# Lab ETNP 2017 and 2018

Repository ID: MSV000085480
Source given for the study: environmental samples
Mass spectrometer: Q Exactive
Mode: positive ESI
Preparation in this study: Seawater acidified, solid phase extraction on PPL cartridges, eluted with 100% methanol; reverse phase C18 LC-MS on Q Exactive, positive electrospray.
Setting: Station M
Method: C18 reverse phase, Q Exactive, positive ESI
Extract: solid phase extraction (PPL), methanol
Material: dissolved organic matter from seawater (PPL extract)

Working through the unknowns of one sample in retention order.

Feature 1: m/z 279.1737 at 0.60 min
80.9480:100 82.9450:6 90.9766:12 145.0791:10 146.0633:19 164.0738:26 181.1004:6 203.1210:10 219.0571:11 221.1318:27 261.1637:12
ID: Best ion formula, uncertain: C12H27N2O3S+.

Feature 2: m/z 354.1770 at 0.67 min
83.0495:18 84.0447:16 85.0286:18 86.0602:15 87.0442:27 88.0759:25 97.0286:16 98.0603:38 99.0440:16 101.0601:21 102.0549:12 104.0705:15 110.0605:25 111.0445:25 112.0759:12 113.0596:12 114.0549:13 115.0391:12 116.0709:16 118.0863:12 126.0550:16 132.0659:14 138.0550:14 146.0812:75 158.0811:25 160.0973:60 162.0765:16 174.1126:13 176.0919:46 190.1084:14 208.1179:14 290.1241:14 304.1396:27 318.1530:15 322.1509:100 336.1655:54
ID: Tentative formulas, best first: C14H28NO9+, score 0.39. Precursor loses H2O to 336.1655, CH4O to 322.1509, C6H12O6 to 174.1126. Low-mass fragments fit 174.1126 C8H16NO3+, 162.0765 C6H12NO4+, 160.0973 C7H14NO3+, 158.0811 C7H12NO3+, 146.0812 C6H12NO3+, 138.0550 C7H8NO2+, 132.0659 C5H10NO3+, 126.0550 C6H8NO2+, 118.0863 C5H12NO2+, 116.0709 C5H10NO2+, 115.0391 C5H7O3+, 114.0549 C5H8NO2+, 113.0596 C6H9O2+, 112.0759 C6H10NO+, 111.0445 C6H7O2+, 110.0605 C6H8NO+, 104.0705 C4H10NO2+, 102.0549 C4H8NO2+, 101.0601 C5H9O2+, 99.0440 C5H7O2+, 98.0603 C5H8NO+, 97.0286 C5H5O2+, 88.0759 C4H10NO+, 87.0442 C4H7O2+, 86.0602 C4H8NO+, 85.0286 C4H5O2+, 84.0447 C4H6NO+, 83.0495 C5H7O+.

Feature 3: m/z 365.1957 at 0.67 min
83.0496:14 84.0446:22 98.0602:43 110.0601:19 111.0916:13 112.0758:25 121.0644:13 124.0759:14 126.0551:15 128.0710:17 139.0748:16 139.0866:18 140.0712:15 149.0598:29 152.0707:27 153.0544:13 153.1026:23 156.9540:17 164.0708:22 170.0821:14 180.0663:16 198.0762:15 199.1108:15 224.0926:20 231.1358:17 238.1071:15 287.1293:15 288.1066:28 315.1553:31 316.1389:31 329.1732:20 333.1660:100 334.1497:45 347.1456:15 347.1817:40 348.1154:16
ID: Best ion formula, uncertain: C20H29O6+.

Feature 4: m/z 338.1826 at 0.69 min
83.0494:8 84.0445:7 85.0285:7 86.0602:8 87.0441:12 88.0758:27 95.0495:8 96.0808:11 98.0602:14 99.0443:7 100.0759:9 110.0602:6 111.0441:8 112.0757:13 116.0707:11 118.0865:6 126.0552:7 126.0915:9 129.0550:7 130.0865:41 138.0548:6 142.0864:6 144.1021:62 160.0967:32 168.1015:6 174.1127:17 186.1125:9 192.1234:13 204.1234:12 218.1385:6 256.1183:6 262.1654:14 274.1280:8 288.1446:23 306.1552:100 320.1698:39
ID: Low-mass fragments fit 174.1127 C8H16NO3+, 160.0967 C7H14NO3+, 144.1021 C7H14NO2+, 142.0864 C7H12NO2+, 138.0548 C7H8NO2+, 130.0865 C6H12NO2+, 129.0550 C6H9O3+, 126.0915 C7H12NO+, 126.0552 C6H8NO2+, 118.0865 C5H12NO2+, 116.0707 C5H10NO2+, 112.0757 C6H10NO+, 111.0441 C6H7O2+, 110.0602 C6H8NO+, 100.0759 C5H10NO+, 99.0443 C5H7O2+, 98.0602 C5H8NO+, 96.0808 C6H10N+, 95.0495 C6H7O+, 88.0758 C4H10NO+, 87.0441 C4H7O2+, 86.0602 C4H8NO+, 85.0285 C4H5O2+, 84.0445 C4H6NO+, 83.0494 C5H7O+.

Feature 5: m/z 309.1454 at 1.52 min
85.0287:2[C4H5O2+] 95.0490:2[C6H7O+] 110.0600:2[C6H8NO+] 121.1010:2[C9H13+] 126.0548:2[C6H8NO2+] 127.0506:3[C5H7N2O2+] 134.0596:2[C8H8NO+] 138.0548:2[C7H8NO2+] 145.1010:2[C11H13+] 149.0963:2[C10H13O+] 156.0657:2[C7H10NO3+] 161.0584:2 171.0815:2 174.0916:2[C11H12NO+] 188.0695:2 202.0854:2[C12H12NO2+] 203.1065:2[C13H15O2+] 219.1137:2[C12H15N2O2+] 221.1170:2[C13H17O3+] 235.1078:2[C12H15N2O3+] 245.0926:2[C13H13N2O3+] 246.0756:2[C13H12NO4+] 246.1135:2[C14H16NO3+] 263.1039:7 263.1324:2 263.1371:2 264.0860:2[C13H14NO5+] 265.1209:2 273.0887:3 273.1186:2 277.1475:2 291.0975:18 291.1343:15[C15H19N2O4+] 292.0827:3 292.1183:2[C15H18NO5+] 309.1461:100[C15H21N2O5+ precursor]
ID: Best ion formula, uncertain: C15H21N2O5+. Estimated probability 0.59.

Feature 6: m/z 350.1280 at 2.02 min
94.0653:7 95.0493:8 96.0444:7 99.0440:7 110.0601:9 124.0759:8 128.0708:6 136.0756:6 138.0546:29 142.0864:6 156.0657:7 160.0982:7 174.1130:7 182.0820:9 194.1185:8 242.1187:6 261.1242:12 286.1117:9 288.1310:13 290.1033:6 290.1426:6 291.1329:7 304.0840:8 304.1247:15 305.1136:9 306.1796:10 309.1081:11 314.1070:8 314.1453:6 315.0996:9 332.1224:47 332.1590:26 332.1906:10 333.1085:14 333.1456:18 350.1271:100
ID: Precursor loses 2 H2O to 314.1070, CH2O2 + H2O to 286.1117. Low-mass fragments fit 174.1130 C8H16NO3+, 156.0657 C7H10NO3+, 142.0864 C7H12NO2+, 138.0546 C7H8NO2+, 136.0756 C8H10NO+, 128.0708 C6H10NO2+, 124.0759 C7H10NO+, 110.0601 C6H8NO+, 99.0440 C5H7O2+, 96.0444 C5H6NO+, 95.0493 C6H7O+, 94.0653 C6H8N+.

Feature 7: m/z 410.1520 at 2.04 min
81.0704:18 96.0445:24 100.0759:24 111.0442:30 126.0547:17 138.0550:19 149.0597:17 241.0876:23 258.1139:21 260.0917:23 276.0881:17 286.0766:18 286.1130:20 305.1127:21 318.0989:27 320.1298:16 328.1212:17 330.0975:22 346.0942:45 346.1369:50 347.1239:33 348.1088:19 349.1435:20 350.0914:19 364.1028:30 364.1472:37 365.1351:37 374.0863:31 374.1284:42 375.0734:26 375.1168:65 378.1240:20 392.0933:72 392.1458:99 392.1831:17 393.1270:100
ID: Precursor loses CH2O2 to 364.1472, CH2O2 + H2O to 346.1369. Low-mass fragments fit 138.0550 C7H8NO2+, 126.0547 C6H8NO2+, 111.0442 C6H7O2+, 100.0759 C5H10NO+, 96.0445 C5H6NO+, 81.0704 C6H9+.

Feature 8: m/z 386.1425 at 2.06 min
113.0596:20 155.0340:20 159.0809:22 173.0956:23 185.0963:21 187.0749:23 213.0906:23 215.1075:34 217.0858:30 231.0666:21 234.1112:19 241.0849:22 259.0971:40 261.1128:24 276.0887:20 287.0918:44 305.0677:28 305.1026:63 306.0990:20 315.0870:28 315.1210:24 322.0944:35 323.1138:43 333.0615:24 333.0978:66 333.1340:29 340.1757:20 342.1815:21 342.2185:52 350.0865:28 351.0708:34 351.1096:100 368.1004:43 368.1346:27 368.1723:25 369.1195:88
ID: Reads as calcium adduct ion (CaC12H30N2O7S+). Estimated probability 0.68.

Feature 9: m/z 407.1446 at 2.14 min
110.0600:5[C6H8NO+] 123.0809:4[C8H11O+] 127.0394:5[C6H7O3+] 134.0598:5[C8H8NO+] 138.0547:5[C7H8NO2+] 152.0709:8[C8H10NO2+] 161.0597:5[C10H9O2+] 170.0804:5[C8H12NO3+] 173.0956:6[C12H13O+] 241.0848:4 253.1205:4 255.1027:8 287.1342:4 297.0761:5[C17H13O5+] 301.1165:4[C13H19NO7+•] 315.1306:5 317.1126:5[C16H17N2O5+] 317.1493:5[C17H21N2O4+] 329.1123:4[C17H17N2O5+] 333.1059:5 333.1453:4[C17H21N2O5+] 343.0869:5 343.1277:15[C18H19N2O5+] 344.1177:6 347.1232:5[C17H19N2O6+] 361.0943:5 361.1376:15 371.1203:12 372.1083:5[C19H18NO7+] 375.1209:6 389.0913:10 389.1357:39[C19H21N2O7+] 389.1798:6 390.1211:7 390.1685:8 407.1443:100[C19H23N2O8+ precursor]
ID: Best ion formula, uncertain: C19H23N2O8+. Estimated probability 0.86.

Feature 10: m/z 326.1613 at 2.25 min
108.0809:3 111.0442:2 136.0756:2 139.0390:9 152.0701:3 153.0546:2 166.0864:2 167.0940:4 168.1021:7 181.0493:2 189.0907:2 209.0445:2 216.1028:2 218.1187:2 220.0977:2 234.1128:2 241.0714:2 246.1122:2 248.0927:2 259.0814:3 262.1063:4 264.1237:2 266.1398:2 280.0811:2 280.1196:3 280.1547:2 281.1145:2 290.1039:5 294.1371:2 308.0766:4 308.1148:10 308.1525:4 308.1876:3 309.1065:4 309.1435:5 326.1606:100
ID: Precursor loses C2H6O to 280.1196, C2H4O2 to 266.1398. Low-mass fragments fit 153.0546 C8H9O3+, 139.0390 C7H7O3+, 136.0756 C8H10NO+, 111.0442 C6H7O2+, 108.0809 C7H10N+.

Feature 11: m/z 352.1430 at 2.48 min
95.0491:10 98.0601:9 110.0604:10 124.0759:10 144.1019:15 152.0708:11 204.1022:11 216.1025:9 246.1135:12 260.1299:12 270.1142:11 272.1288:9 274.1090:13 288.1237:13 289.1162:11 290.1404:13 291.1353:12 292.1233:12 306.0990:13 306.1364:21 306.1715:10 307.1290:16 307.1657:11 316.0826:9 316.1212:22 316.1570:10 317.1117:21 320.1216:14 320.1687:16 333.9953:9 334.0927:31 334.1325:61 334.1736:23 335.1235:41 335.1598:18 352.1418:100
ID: Precursor loses H2O to 334.1325, 2 H2O to 316.1212. Low-mass fragments fit 152.0708 C8H10NO2+, 144.1019 C7H14NO2+, 124.0759 C7H10NO+, 110.0604 C6H8NO+, 98.0601 C5H8NO+, 95.0491 C6H7O+.

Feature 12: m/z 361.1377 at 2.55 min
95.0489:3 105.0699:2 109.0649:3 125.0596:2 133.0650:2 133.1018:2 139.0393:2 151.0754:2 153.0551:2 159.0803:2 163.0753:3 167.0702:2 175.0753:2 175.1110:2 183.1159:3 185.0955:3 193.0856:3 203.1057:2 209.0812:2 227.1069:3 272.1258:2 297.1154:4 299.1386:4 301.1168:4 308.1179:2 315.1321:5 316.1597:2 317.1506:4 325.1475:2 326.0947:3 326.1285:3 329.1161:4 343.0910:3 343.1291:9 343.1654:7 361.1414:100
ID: Precursor loses CH2O2 to 315.1321, C2H4O2 to 301.1168. Low-mass fragments fit 153.0551 C8H9O3+, 139.0393 C7H7O3+, 133.1018 C10H13+, 125.0596 C7H9O2+, 109.0649 C7H9O+, 105.0699 C8H9+, 95.0489 C6H7O+.

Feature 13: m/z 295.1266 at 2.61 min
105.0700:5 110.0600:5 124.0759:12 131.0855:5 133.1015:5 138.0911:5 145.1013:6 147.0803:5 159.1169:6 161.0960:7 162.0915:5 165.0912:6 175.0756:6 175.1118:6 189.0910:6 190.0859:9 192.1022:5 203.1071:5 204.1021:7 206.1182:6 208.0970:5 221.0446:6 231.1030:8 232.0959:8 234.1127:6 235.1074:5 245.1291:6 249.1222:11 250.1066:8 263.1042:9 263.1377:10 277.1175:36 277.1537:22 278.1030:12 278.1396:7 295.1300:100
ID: Precursor loses CH2O2 to 249.1222. Low-mass fragments fit 165.0912 C10H13O2+, 138.0911 C8H12NO+, 131.0855 C10H11+, 124.0759 C7H10NO+, 110.0600 C6H8NO+, 105.0700 C8H9+.

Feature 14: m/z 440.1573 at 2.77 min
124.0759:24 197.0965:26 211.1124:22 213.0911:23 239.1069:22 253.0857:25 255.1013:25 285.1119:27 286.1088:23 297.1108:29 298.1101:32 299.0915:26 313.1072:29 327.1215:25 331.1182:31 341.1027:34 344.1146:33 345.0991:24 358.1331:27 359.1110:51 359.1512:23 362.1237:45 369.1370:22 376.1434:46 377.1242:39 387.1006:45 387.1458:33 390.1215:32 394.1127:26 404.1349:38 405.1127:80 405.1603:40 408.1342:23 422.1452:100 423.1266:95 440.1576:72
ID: Low-mass fragments fit 124.0759 C7H10NO+.

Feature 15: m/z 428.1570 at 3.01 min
173.0957:25[C12H13O+] 185.0958:23[C13H13O+] 201.0912:25[C13H13O2+] 227.1071:25[C15H15O2+] 231.1011:24[C14H15O3+] 241.0863:25 255.1015:27[C16H15O3+] 259.0959:27[C15H15O4+] 273.1122:30[C16H17O4+] 285.1121:24[C17H17O4+] 287.0916:32[C16H15O5+] 287.1276:29[C17H19O4+] 301.1075:37[C17H17O5+] 305.1019:25[C16H17O6+] 311.1280:27 315.0867:28[C17H15O6+] 315.1236:32[C18H19O5+] 319.1181:34[C17H19O6+] 329.1015:38[C18H17O6+] 329.1390:46 333.0971:39[C17H17O7+] 347.1127:74[C18H19O7+] 347.1493:48 350.1246:30[C17H20NO7+] 357.1334:37 365.1217:65[C18H21O8+] 375.1024:56 375.1479:63 392.1342:28[C19H22NO8+] 393.1121:100 393.1560:61 396.1258:27 410.1394:36 411.1223:74 411.1720:25 428.1548:32[C19H26NO10+ precursor]
ID: Composition C19H26NO10+; not identified further. Estimated probability 0.99.

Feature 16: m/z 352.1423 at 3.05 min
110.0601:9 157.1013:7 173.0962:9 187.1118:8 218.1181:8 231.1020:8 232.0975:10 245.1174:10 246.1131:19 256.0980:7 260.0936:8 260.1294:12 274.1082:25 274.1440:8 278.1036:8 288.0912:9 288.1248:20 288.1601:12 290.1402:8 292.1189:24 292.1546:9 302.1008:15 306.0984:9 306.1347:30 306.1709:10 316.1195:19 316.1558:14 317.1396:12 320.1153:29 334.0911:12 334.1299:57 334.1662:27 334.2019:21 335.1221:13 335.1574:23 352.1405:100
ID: Precursor loses CH4O to 320.1153. Low-mass fragments fit 157.1013 C12H13+, 110.0601 C6H8NO+.
